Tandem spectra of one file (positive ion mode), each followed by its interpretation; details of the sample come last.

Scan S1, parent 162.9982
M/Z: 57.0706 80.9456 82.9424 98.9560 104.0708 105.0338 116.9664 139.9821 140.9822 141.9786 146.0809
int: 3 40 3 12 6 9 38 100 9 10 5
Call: Likely inorganic or metal-containing ion. Estimated probability 0.80. Elutes at 121 s.

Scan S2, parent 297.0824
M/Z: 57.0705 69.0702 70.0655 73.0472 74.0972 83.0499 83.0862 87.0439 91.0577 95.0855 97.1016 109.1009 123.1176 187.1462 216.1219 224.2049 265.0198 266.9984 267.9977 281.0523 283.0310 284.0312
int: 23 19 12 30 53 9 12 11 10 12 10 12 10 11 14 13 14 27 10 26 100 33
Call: Likely siloxane background ion. A better scan would help confirm this. Estimated probability 0.93. Elutes at 126 s.

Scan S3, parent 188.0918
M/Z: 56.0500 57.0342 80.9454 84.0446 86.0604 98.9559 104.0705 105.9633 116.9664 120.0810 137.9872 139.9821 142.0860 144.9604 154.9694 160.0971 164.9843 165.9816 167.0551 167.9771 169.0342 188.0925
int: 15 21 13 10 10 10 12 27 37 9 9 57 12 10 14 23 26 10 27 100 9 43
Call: Ion formula probably C8H14NO4+. This spectrum alone may not be enough to confirm it. Much of the strong signal is not assigned to this ion. Elutes at 122 s.

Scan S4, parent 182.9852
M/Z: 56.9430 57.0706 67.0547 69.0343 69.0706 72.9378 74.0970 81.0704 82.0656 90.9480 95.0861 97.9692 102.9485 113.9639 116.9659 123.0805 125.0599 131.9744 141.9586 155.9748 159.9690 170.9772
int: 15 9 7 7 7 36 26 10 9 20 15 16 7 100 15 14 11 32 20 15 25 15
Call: Likely inorganic or metal-containing ion. A better scan would help confirm this. Estimated probability 0.78. Elutes at 124 s.

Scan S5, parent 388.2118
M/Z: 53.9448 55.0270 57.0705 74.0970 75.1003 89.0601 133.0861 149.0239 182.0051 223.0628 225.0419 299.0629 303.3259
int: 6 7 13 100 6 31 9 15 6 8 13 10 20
ion: - - [C4H9+] - - - - [C8H5O3+] - - - - -
Call: Ion formula probably C22H30NO5+. Estimated probability 0.58. Elutes at 123 s.

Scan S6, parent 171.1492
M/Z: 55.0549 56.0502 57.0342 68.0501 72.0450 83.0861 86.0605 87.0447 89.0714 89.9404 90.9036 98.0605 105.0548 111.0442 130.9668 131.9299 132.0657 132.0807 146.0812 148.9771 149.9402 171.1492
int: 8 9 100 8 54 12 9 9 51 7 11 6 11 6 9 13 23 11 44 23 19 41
ion: [C4H7+ (loss of C5H12N2O)] [C3H6N+ (loss of C6H13NO)] [C3H5O+ (loss of C6H14N2)] [C4H6N+ (loss of C5H13NO)] [C3H6NO+ (loss of C6H13N)] [C6H11+ (loss of C3H8N2O)] [C4H8NO+ (loss of C5H11N)] - [C3H9N2O+ (loss of C6H10)] - - [C5H8NO+ (loss of C4H11N)] - - - - - - - - - [precursor]
Call: Likely formula C9H18N2O ([M+H]+, ion C9H19N2O+). Estimated probability 0.81. Elutes at 127 s.

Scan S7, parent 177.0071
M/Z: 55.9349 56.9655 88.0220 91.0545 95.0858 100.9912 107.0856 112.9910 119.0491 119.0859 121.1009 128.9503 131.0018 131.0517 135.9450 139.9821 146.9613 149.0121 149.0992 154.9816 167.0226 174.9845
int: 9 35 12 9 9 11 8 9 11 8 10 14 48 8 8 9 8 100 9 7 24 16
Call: Probably not a sample metabolite as such: calcium adduct ion, CaC4H9O5+. A better scan would help confirm this. Estimated probability 0.95. Elutes at 120 s.

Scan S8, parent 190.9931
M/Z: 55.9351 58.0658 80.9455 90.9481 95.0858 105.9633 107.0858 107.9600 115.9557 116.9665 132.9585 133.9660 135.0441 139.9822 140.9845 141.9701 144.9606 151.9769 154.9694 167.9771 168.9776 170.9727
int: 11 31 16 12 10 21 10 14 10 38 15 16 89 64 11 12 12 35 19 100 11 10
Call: Likely inorganic or metal-containing ion. Estimated probability 0.80. Elutes at 119 s.

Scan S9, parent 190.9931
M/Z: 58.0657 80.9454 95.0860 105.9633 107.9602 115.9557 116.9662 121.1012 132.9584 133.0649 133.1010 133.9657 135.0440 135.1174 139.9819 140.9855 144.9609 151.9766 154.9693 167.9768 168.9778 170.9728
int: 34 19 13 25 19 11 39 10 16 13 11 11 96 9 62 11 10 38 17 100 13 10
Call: Likely inorganic or metal-containing ion. Estimated probability 0.80. Elutes at 124 s.

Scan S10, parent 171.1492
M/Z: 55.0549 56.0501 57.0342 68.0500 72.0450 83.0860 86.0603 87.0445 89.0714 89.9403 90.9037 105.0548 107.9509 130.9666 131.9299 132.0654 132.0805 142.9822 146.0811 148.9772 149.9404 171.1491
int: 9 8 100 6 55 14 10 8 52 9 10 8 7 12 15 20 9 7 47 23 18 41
ion: [C4H7+ (loss of C5H12N2O)] [C3H6N+ (loss of C6H13NO)] [C3H5O+ (loss of C6H14N2)] [C4H6N+ (loss of C5H13NO)] [C3H6NO+ (loss of C6H13N)] [C6H11+ (loss of C3H8N2O)] [C4H8NO+ (loss of C5H11N)] - [C3H9N2O+ (loss of C6H10)] - - - - - - - - - - - - [precursor]
Call: Likely formula C9H18N2O ([M+H]+, ion C9H19N2O+). Estimated probability 0.80. Elutes at 122 s.

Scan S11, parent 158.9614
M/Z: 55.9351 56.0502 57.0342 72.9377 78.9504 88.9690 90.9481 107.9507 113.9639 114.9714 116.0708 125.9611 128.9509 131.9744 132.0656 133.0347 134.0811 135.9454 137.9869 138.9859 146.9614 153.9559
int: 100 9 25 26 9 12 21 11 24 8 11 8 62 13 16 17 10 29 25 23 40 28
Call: Likely inorganic or metal-containing ion. Estimated probability 0.80. Elutes at 120 s.

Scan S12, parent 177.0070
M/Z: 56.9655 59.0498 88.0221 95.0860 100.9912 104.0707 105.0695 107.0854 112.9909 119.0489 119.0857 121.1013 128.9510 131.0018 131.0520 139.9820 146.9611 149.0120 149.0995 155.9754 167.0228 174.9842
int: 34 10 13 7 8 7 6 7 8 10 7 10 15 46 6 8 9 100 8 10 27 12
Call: Probably not a sample metabolite as such: calcium adduct ion, CaC4H9O5+. A better scan would help confirm this. Estimated probability 0.95. Elutes at 126 s.

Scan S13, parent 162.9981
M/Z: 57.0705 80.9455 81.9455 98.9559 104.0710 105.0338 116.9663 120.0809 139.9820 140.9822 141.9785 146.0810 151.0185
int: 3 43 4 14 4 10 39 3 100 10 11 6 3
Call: Likely inorganic or metal-containing ion. Estimated probability 0.80. Elutes at 126 s.

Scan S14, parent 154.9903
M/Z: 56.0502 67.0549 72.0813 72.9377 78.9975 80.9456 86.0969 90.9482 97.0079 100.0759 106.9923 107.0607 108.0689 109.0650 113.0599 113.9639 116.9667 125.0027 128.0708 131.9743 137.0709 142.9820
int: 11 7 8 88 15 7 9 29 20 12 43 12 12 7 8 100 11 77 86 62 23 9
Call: Probably not a sample metabolite as such: iron adduct ion, FeC4H7N2O+. Estimated probability 0.90. Elutes at 123 s.

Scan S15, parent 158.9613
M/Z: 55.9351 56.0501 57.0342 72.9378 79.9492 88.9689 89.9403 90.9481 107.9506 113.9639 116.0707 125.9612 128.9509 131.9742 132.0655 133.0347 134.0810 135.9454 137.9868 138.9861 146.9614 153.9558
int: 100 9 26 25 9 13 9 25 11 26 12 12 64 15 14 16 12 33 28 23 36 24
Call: Likely inorganic or metal-containing ion. Estimated probability 0.80. Elutes at 125 s.

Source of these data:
Source given for the study: environmental samples
Acquired on: Q Exactive HF
Preparation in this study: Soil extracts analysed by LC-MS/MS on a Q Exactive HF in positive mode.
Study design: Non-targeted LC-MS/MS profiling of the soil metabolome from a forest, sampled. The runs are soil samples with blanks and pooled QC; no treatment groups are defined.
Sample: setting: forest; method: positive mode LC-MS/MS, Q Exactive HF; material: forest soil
Study: Tuebingen Forest Soil Meta-Metabolome
